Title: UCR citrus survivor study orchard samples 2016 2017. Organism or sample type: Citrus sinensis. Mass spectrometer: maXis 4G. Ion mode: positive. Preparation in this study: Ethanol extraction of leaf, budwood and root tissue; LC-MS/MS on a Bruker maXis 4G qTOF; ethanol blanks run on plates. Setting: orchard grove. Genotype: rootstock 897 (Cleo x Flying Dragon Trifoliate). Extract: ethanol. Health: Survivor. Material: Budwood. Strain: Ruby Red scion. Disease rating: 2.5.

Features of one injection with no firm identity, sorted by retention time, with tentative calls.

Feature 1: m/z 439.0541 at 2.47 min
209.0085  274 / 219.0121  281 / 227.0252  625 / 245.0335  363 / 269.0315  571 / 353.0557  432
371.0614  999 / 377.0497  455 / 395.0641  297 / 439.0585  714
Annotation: Mass differences fit CO2 to 395.0641, C3H2O3 to 353.0557.

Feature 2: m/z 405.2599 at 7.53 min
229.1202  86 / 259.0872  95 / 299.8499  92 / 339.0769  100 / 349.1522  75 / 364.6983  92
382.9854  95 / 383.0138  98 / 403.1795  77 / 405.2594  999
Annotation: Composition C22H38NaO5+; not identified further. This ion alone may not settle the call.

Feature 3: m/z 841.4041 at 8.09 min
153.0174  414 C7H5O4+ / 154.0247  152 / 170.9933  145 / 261.2170  195 / 273.0736  999 C15H13O5+ / 274.0791  241
277.2197  149 / 387.2562  248 / 423.2733  230 C24H39O6+ / 677.3347  166
Annotation: Best ion formula, uncertain: C45H61O15+. This scan alone may not settle the call. (p = 0.68)

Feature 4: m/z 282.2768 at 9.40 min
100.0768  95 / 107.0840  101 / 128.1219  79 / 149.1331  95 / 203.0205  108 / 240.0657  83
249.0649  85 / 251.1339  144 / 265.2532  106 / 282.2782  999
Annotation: Composition C18H36NO+; not identified further. This scan alone may not settle the call.

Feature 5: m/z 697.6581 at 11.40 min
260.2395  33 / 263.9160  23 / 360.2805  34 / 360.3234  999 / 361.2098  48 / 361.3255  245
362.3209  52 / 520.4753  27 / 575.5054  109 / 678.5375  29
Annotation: Best ion formula, uncertain: C44H86N2NaO2+. (p = 0.84)
